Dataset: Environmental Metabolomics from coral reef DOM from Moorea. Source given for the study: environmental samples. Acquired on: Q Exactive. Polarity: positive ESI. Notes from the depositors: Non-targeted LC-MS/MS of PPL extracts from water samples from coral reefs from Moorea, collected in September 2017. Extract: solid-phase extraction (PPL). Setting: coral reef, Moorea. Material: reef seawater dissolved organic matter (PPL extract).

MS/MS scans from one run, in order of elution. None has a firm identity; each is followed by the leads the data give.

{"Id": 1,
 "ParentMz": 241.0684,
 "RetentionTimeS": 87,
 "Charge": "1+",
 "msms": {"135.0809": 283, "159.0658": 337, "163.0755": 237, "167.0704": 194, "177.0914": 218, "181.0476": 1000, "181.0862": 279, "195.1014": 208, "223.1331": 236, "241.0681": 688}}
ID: Mass differences fit C2H4O2 to 181.0476. [M+Na]+ of C9H14O6; a weak lead is triacetin, CC(=O)OCC(COC(C)=O)OC(C)=O or something close to it.

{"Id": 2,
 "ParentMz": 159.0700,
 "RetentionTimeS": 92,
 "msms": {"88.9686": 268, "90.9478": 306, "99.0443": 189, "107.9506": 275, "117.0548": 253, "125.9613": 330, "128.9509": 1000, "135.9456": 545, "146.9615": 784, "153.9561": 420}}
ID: Reads as inorganic or metal-containing ion. This scan alone may not settle the call.

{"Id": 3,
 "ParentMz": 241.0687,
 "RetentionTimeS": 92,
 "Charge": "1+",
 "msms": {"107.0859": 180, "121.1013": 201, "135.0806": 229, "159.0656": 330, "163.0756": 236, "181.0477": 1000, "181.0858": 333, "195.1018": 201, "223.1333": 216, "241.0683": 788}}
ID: Mass differences fit C2H4O2 to 181.0477. [M+Na]+ of C9H14O6; a weak lead is triacetin, CC(=O)OCC(COC(C)=O)OC(C)=O or something close to it.

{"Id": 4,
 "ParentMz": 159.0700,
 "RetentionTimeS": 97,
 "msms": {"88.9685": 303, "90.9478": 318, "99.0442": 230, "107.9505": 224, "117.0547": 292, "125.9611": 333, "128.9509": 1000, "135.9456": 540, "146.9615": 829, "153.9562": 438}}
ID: Reads as inorganic or metal-containing ion. This scan alone may not settle the call.

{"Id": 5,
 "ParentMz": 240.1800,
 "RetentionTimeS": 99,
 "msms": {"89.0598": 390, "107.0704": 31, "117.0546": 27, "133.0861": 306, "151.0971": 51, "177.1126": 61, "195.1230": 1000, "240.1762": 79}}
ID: Mass differences fit C2H7N to 195.1230. [M+NH4]+ of C10H22O5, probably 3,6,9,12-Tetraoxatetradecan-1-ol, CCOCCOCCOCCOCCO. Likely class: Organooxygen compounds.
Structure candidates for C10H22O5 [M+NH4]+, most likely first: 3,6,9,12-Tetraoxatetradecan-1-ol, CCOCCOCCOCCOCCO (0.73); none of these (0.27)

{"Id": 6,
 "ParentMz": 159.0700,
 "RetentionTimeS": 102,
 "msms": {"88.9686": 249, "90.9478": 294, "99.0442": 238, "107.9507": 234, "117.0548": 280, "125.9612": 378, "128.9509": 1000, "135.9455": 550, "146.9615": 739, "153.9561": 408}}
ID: Reads as inorganic or metal-containing ion. This scan alone may not settle the call.

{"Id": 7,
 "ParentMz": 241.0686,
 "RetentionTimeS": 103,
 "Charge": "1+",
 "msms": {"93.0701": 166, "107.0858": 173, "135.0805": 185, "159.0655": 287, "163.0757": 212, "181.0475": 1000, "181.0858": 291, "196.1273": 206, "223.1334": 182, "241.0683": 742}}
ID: Mass differences fit C2H4O2 to 181.0475. [M+Na]+ of C9H14O6; a weak lead is triacetin, CC(=O)OCC(COC(C)=O)OC(C)=O or something close to it.

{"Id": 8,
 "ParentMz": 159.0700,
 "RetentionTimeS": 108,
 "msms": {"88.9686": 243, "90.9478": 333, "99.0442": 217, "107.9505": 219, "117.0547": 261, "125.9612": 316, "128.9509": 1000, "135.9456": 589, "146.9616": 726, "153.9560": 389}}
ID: Reads as inorganic or metal-containing ion. This scan alone may not settle the call.

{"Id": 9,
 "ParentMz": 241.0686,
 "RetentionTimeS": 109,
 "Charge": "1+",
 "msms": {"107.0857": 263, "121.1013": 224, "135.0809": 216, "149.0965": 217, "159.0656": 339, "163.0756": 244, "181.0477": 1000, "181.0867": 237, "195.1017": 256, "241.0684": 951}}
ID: Mass differences fit C2H4O2 to 181.0477. Likely triacetin, CC(=O)OCC(COC(C)=O)OC(C)=O or a close isomer (C9H14O6, [M+Na]+).
Structure candidates for C9H14O6 [M+Na]+, most likely first: triacetin, CC(=O)OCC(COC(C)=O)OC(C)=O (0.34); none of these (0.66)

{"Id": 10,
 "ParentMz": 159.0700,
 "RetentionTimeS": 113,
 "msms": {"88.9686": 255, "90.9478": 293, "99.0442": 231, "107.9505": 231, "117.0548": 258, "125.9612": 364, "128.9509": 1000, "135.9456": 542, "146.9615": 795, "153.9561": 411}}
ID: Reads as inorganic or metal-containing ion. This scan alone may not settle the call.

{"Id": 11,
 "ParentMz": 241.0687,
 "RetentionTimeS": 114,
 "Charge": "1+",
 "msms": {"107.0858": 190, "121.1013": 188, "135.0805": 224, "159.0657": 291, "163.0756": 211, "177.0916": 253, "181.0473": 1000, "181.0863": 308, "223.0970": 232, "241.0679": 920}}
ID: Mass differences fit C2H4O2 to 181.0473. Likely triacetin, CC(=O)OCC(COC(C)=O)OC(C)=O or a close isomer (C9H14O6, [M+Na]+).
Structure candidates for C9H14O6 [M+Na]+, most likely first: triacetin, CC(=O)OCC(COC(C)=O)OC(C)=O (0.34); none of these (0.66)

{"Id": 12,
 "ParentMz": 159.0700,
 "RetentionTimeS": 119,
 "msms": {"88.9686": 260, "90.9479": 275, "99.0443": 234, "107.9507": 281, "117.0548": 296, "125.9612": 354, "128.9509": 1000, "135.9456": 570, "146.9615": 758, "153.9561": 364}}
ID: Reads as inorganic or metal-containing ion. This scan alone may not settle the call.

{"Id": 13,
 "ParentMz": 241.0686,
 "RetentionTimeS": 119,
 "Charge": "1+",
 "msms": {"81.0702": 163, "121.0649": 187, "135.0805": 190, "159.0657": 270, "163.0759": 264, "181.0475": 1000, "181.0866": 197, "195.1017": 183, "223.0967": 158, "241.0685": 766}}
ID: Mass differences fit C2H4O2 to 181.0475. [M+Na]+ of C9H14O6; a weak lead is triacetin, CC(=O)OCC(COC(C)=O)OC(C)=O or something close to it.

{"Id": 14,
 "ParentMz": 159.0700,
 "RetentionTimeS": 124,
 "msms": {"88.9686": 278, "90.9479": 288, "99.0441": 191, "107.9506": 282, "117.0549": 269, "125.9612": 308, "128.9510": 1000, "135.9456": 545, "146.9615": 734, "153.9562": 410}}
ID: Reads as inorganic or metal-containing ion. This scan alone may not settle the call.

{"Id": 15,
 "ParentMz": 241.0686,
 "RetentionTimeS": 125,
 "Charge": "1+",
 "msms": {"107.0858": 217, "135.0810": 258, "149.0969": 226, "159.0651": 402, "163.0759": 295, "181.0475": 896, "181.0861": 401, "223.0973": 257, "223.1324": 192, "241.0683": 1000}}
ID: Mass differences fit C2H4O2 to 181.0475. [M+Na]+ of C9H14O6; a weak lead is triacetin, CC(=O)OCC(COC(C)=O)OC(C)=O or something close to it.

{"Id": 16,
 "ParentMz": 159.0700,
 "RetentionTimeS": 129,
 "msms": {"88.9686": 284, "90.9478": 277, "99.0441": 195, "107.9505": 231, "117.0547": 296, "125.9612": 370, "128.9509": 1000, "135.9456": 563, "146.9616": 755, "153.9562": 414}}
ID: Reads as inorganic or metal-containing ion. This scan alone may not settle the call.

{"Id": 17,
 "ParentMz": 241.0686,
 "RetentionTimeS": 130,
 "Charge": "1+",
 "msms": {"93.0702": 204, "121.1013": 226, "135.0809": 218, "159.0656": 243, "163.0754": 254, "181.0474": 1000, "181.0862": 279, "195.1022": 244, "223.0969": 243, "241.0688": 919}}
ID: Mass differences fit C2H4O2 to 181.0474. [M+Na]+ of C9H14O6; a weak lead is triacetin, CC(=O)OCC(COC(C)=O)OC(C)=O or something close to it.

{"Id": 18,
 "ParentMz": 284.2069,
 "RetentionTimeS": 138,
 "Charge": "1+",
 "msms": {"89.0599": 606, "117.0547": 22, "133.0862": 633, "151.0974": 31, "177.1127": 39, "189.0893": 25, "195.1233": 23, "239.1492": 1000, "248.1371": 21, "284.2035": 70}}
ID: Mass differences fit C2H7N to 239.1492. [M+NH4]+ of C12H26O6; best candidate, uncertain: 3,6,9,12,15-Pentaoxaheptadecan-1-ol, CCOCCOCCOCCOCCOCCO. Likely class: Organooxygen compounds.
Structure candidates for C12H26O6 [M+NH4]+, most likely first: 3,6,9,12,15-Pentaoxaheptadecan-1-ol, CCOCCOCCOCCOCCOCCO (0.54); none of these (0.46)

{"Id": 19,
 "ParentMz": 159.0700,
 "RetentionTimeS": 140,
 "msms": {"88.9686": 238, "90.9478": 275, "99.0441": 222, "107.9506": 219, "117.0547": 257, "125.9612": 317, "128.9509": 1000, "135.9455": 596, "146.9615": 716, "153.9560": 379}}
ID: Reads as inorganic or metal-containing ion. This scan alone may not settle the call.

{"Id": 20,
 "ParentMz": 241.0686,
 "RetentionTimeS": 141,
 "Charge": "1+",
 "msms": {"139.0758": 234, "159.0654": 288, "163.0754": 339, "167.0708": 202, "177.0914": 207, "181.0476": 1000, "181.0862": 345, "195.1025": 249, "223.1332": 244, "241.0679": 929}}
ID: Mass differences fit C2H4O2 to 181.0476. [M+Na]+ of C9H14O6; a weak lead is triacetin, CC(=O)OCC(COC(C)=O)OC(C)=O or something close to it.

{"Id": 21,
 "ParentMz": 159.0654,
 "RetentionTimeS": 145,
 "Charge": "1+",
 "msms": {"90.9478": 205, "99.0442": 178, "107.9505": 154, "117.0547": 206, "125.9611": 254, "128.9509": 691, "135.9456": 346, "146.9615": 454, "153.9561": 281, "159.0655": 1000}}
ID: Reads as inorganic or metal-containing ion.

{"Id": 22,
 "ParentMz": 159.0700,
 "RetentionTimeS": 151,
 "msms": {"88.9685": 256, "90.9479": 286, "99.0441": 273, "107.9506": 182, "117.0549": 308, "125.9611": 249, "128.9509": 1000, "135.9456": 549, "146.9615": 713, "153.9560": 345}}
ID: Reads as inorganic or metal-containing ion. This scan alone may not settle the call.

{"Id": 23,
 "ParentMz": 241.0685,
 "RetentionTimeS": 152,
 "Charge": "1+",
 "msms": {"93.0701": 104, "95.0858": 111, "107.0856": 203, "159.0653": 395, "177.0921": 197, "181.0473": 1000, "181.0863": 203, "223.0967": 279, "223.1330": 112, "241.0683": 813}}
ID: Mass differences fit C2H4O2 to 181.0473. [M+Na]+ of C9H14O6; a weak lead is triacetin, CC(=O)OCC(COC(C)=O)OC(C)=O or something close to it.

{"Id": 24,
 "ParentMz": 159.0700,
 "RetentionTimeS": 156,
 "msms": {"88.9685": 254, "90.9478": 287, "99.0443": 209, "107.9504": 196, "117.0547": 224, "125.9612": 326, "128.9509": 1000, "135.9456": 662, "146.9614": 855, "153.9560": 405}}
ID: Reads as inorganic or metal-containing ion. This scan alone may not settle the call.

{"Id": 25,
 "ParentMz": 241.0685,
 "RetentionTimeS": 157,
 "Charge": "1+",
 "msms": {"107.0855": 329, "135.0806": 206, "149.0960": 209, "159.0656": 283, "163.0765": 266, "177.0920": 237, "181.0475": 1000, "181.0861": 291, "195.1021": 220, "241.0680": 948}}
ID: Mass differences fit C2H4O2 to 181.0475. Likely triacetin, CC(=O)OCC(COC(C)=O)OC(C)=O or a close isomer (C9H14O6, [M+Na]+).
Structure candidates for C9H14O6 [M+Na]+, most likely first: triacetin, CC(=O)OCC(COC(C)=O)OC(C)=O (0.33); none of these (0.67)

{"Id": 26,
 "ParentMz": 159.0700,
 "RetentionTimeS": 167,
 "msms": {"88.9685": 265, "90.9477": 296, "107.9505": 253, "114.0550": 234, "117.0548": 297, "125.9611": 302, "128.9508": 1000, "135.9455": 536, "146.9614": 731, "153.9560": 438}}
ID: Reads as inorganic or metal-containing ion. This scan alone may not settle the call.

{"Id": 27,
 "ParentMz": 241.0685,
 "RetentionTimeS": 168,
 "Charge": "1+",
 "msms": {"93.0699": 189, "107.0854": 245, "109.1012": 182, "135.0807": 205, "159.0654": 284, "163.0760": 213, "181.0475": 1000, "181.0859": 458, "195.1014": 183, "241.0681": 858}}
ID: Mass differences fit C2H4O2 to 181.0475. Likely triacetin, CC(=O)OCC(COC(C)=O)OC(C)=O or a close isomer (C9H14O6, [M+Na]+).
Structure candidates for C9H14O6 [M+Na]+, most likely first: triacetin, CC(=O)OCC(COC(C)=O)OC(C)=O (0.34); none of these (0.66)

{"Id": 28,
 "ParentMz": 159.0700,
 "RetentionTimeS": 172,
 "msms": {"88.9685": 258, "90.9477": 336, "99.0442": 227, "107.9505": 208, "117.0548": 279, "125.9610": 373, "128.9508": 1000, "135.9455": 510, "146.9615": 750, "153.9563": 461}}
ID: Reads as inorganic or metal-containing ion. This scan alone may not settle the call.

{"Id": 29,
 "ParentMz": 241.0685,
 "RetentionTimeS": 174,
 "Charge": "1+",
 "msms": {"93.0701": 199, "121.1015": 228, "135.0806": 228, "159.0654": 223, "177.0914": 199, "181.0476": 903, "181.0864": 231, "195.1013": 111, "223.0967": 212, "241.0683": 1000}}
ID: Mass differences fit C2H4O2 to 181.0476. [M+Na]+ of C9H14O6; a weak lead is triacetin, CC(=O)OCC(COC(C)=O)OC(C)=O or something close to it.
Structure candidates for C9H14O6 [M+Na]+, most likely first: triacetin, CC(=O)OCC(COC(C)=O)OC(C)=O (0.31); none of these (0.69)

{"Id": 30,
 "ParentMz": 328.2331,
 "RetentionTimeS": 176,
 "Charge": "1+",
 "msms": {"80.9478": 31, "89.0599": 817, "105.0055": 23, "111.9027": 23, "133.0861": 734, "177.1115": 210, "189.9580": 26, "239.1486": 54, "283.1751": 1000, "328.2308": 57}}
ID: Mass differences fit C2H7N to 283.1751. [M+NH4]+ of C14H30O7; best candidate, uncertain: CCOCCOCCOCCOCCOCCOCCO. Likely class: Organooxygen compounds.
Structure candidates for C14H30O7 [M+NH4]+, most likely first: CCOCCOCCOCCOCCOCCOCCO (0.63); none of these (0.37)

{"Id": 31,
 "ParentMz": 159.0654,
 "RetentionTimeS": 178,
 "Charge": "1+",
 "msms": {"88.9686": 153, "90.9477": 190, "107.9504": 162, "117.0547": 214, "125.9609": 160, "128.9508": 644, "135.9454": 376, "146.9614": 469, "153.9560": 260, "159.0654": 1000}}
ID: Reads as inorganic or metal-containing ion. May be an in-source fragment.

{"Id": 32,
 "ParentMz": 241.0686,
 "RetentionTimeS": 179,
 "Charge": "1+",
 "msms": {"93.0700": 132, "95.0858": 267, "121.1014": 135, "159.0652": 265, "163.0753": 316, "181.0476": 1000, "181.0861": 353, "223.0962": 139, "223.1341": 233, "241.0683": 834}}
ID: Mass differences fit C2H4O2 to 181.0476. Likely triacetin, CC(=O)OCC(COC(C)=O)OC(C)=O or a close isomer (C9H14O6, [M+Na]+).
Structure candidates for C9H14O6 [M+Na]+, most likely first: triacetin, CC(=O)OCC(COC(C)=O)OC(C)=O (0.34); none of these (0.66)

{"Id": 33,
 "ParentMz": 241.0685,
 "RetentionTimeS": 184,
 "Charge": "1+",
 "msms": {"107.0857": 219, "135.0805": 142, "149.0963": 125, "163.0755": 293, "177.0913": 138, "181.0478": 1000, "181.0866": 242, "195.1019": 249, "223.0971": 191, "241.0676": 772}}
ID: Mass differences fit C2H4O2 to 181.0478. [M+Na]+ of C9H14O6; a weak lead is triacetin, CC(=O)OCC(COC(C)=O)OC(C)=O or something close to it.

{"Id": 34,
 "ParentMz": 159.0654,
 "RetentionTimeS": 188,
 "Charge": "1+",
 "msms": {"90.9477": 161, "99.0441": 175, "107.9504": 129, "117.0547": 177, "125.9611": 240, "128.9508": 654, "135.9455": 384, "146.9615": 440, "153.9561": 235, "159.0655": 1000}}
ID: Reads as inorganic or metal-containing ion.
